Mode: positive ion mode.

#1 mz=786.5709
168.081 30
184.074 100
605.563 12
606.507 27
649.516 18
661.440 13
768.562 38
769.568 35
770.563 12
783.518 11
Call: Losses from the precursor: H2O to 768.562, C6H12O6 to 606.507. RT = 10.7 min

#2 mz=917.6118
415.177 94 C23H27O7+
416.180 23
471.238 64 C27H35O7+
472.242 23
527.300 83 C31H43O7+
528.303 28
693.363 51 C40H53O10+
749.426 100 C44H61O10+
750.427 57
805.484 19 C48H69O10+
Call: Tentatively CC(C)(C)c1cc(CCC(=O)OCC(CO)(COC(=O)CCc2cc(C(C)(C)C)c(O)c(C(C)(C)C)c2)COC(=O)CCc2cc(C(C)(C)C)c(O)c(C(C)(C)C)c2)cc(C(C)(C)C)c1O (C56H84O10, [M+H]+). RT = 10.8 min.
Ranked candidates for C56H84O10 [M+H]+: CC(C)(C)c1cc(CCC(=O)OCC(CO)(COC(=O)CCc2cc(C(C)(C)C)c(O)c(C(C)(C)C)c2)COC(=O)CCc2cc(C(C)(C)C)c(O)c(C(C)(C)C)c2)cc(C(C)(C)C)c1O, p=0.66; not listed, p=0.34

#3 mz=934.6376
219.178 32
415.178 48 C23H27O7+
416.181 39
471.232 64 C34H31O2+
472.239 54
527.301 48 C31H43O7+
563.239 26
583.344 26
932.745 34
934.633 100 C56H88NO10+ precursor
Call: Ion formula probably C56H88NO10+. This ion alone may not settle the call. RT = 10.8 min

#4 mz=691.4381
187.076 10 C12H11O2+
205.088 32 C12H13O3+
223.097 11 C12H15O4+
233.083 25 C13H13O4+
251.092 78 C13H15O5+
269.103 18 C13H17O6+
519.294 16 C27H44NaO8+
631.415 29 C35H60NaO8+ (C2H4O2 lost)
688.474 16
691.441 100 C37H64NaO10+ precursor
Call: Ion C37H64NaO10+, likely [M+Na]+ of C37H64O10; structure open. This scan alone may not settle the call. RT = 10.8 min

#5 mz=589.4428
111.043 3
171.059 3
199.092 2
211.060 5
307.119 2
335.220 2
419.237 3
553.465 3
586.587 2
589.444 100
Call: Losses from the precursor: HCl to 553.465. RT = 10.8 min

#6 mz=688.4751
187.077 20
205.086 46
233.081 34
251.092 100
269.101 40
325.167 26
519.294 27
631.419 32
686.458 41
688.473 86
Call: Candidate ion formulas, none certain: C33H71NO11P+ (score 0.11, explains 89%). RT = 10.8 min

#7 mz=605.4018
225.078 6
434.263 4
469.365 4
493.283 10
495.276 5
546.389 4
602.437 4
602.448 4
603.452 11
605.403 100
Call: Ion formula probably C33H58NaO8+. This scan alone may not settle the call. RT = 10.9 min

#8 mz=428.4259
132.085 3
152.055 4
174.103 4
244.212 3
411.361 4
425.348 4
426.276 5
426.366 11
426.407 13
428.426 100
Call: Ion formula probably C30H54N+. This scan alone may not settle the call. RT = 10.9 min

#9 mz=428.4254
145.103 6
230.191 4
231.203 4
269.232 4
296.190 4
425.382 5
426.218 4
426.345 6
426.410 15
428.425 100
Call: Ion formula probably C30H54N+. RT = 11.0 min

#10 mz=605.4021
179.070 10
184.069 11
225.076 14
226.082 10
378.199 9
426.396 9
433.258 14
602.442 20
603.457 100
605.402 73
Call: Ion formula probably C33H58NaO8+. This scan alone may not settle the call. RT = 11.0 min

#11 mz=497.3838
109.065 41 C7H9O+
153.053 27
181.050 100 C9H9O4+
182.053 17
199.060 31 C9H11O5+
200.067 20
255.124 65 C13H19O5+
305.294 43
467.352 17
497.383 17 C29H53O6+ precursor
Call: Ion C29H53O6+, likely [M+H]+ of C29H52O6; structure open. This scan alone may not settle the call. RT = 11.1 min

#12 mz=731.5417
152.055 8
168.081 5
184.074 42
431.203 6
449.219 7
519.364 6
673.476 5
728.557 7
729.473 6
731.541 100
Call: No annotation. RT = 11.1 min

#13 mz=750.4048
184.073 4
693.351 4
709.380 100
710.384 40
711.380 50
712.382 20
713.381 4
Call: Candidate ion formulas, none certain: C39H60NO13+ (score 0.16, explains 87%). RT = 11.2 min

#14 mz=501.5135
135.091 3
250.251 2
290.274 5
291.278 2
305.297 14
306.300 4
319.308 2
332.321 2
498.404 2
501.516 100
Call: Candidate ion formulas, none certain: C34H65N2+ (score 0.16, explains 39%). RT = 11.2 min

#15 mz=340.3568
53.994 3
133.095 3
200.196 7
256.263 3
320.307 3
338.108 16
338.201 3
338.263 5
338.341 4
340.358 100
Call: The ion is C22H46NO+. This scan alone may not settle the call. RT = 11.4 min

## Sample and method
Organism or sample type: Tunicata
MS platform: Bruker Maxis qTOF
Preparation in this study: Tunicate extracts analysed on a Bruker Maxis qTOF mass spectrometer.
This injection: setting: South Africa marine collection; material: tunicate extract; method: Bruker Maxis qTOF
Project: South African Tunicate Collection
